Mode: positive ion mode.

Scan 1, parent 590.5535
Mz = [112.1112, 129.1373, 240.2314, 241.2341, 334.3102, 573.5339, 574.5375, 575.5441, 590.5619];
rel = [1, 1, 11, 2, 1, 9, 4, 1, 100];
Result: Small ions: 129.1373 C7H17N2+, 112.1112 C7H14N+. RT 11.4 min.

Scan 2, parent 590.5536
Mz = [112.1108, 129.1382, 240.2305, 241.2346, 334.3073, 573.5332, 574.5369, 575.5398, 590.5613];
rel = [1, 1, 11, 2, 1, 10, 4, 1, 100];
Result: Small ions: 129.1382 C7H17N2+, 112.1108 C7H14N+. RT 11.5 min.

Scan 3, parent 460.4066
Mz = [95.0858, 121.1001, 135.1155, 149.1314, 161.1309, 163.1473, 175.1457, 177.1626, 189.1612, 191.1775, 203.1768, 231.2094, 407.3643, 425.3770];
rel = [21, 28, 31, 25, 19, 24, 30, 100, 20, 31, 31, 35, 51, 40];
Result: Small ions: 95.0858 C7H11+. RT 11.5 min.

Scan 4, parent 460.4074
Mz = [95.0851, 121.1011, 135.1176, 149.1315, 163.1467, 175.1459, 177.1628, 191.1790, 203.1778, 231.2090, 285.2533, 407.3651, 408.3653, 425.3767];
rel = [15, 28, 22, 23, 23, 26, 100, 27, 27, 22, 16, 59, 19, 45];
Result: Small ions: 135.1176 C10H15+. RT 11.5 min.

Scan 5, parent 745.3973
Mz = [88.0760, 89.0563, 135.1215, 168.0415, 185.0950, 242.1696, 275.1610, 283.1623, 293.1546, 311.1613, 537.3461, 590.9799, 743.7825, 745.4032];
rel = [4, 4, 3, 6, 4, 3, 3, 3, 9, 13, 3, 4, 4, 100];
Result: Small ions: 88.0760 C4H10NO+. RT 11.7 min.

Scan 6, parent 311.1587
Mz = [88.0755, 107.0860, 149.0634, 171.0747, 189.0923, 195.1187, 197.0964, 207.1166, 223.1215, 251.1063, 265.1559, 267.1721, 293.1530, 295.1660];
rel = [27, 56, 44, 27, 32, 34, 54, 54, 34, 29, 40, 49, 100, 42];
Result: Small ions: 107.0860 C8H11+, 88.0755 C4H10NO+. RT 11.7 min.

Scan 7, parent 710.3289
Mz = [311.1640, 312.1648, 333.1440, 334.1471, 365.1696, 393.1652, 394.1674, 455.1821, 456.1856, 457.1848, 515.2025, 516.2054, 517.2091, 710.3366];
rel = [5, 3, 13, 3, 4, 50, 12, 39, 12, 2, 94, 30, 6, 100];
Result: Best ion formula, uncertain: C40H49NNaO9+. This ion alone may not settle the call. RT 11.7 min.

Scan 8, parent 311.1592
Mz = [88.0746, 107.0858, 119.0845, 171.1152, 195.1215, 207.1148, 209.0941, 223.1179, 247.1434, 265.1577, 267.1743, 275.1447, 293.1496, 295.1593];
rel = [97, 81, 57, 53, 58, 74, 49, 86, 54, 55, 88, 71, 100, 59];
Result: Mass differences fit H2O to 293.1496, CH2O2 + H2O to 247.1434. Small ions: 107.0858 C8H11+, 88.0746 C4H10NO+. RT 11.7 min.

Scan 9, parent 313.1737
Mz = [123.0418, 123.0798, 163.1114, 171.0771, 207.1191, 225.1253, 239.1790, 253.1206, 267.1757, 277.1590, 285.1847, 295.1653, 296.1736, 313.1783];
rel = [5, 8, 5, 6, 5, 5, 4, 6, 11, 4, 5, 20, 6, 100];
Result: Mass differences fit H2O to 295.1653. RT 11.8 min.

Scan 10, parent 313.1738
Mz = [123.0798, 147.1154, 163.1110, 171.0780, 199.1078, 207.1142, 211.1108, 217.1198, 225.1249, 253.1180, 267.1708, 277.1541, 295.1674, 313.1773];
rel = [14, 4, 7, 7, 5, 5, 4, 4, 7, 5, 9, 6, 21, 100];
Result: Mass differences fit 2 H2O to 277.1541. Formula candidates: C15H25N2O5+ 0.56. If right, neutral C15H24N2O5, [M+H]+. Assuming C15H25N2O5+: assigned ions: 295.1674 C15H23N2O4+, 277.1541 C15H21N2O3+, 267.1708 C14H23N2O3+, 253.1180 C12H17N2O4+, 225.1249 C11H17N2O3+, 207.1142 C11H15N2O2+, 199.1078 C9H15N2O3+, 171.0780 C7H11N2O3+, 163.1110 C11H15O+, 147.1154 C11H15+, 123.0798 C8H11O+. RT 11.9 min.

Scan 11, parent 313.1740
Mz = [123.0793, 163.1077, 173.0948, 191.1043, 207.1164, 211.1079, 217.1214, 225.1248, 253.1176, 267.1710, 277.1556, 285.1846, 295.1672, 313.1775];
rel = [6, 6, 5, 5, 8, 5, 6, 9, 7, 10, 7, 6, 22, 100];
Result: Formula candidates: C15H25N2O5+ 0.74; C13H30O6P+ 0.15. If right, neutral C15H24N2O5, [M+H]+. Assuming C15H25N2O5+: peaks explained: 295.1672 C15H23N2O4+, 277.1556 C15H21N2O3+, 267.1710 C14H23N2O3+, 253.1176 C12H17N2O4+, 225.1248 C11H17N2O3+, 217.1214 C14H17O2+, 211.1079 C10H15N2O3+, 173.0948 C12H13O+, 163.1077 C6H15N2O3+, 123.0793 C8H11O+. RT 11.9 min.

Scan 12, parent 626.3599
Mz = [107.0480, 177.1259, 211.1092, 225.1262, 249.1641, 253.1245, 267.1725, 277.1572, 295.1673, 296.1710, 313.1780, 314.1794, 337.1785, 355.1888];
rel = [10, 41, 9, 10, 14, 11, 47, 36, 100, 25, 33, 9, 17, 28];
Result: Likely formula C36H48O8 ([M+NH4]+, ion C36H52NO8+). RT 11.9 min.
Peaks:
  m/z 355.1888 C22H27O4+
  m/z 337.1785 C22H25O3+
  m/z 313.1780 C20H25O3+
  m/z 295.1673 C20H23O2+
  m/z 277.1572 C20H21O+
  m/z 267.1725 C19H23O+
  m/z 253.1245 C17H17O2+
  m/z 249.1641 C19H21+
  m/z 225.1262 C16H17O+
  m/z 211.1092 C15H15O+
  m/z 177.1259 C12H17O+
  m/z 107.0480 C7H7O+

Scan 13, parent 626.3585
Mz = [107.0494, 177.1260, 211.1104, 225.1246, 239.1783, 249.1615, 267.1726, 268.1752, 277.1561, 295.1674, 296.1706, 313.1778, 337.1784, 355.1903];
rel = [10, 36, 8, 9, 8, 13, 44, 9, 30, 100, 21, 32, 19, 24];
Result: Best ion formula, uncertain: C34H53NNaO8+. This ion alone may not settle the call. RT 11.9 min.
Peaks:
  m/z 107.0494 C7H7O+

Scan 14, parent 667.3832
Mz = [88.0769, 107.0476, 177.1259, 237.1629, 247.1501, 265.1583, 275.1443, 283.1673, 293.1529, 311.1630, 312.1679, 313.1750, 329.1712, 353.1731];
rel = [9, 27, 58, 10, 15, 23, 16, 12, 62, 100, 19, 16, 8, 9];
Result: Small ions: 88.0769 C4H10NO+. RT 12.0 min.

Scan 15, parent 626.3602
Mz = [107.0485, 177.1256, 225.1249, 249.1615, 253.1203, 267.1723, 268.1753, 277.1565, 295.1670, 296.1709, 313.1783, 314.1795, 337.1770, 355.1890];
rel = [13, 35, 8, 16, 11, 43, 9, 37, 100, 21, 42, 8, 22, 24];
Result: Best ion formula, uncertain: C34H53NNaO8+. This ion alone may not settle the call. RT 12.0 min.
Peaks:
  m/z 107.0485 C7H7O+

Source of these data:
Species: Euphorbia lathyris
Instrument: Maxis II q-TOF
Preparation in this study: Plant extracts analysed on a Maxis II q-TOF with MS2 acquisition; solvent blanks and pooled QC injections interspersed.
Material: stem
Study: Various plant parts
Keywords: Euphorbia, LC-MS
Accession: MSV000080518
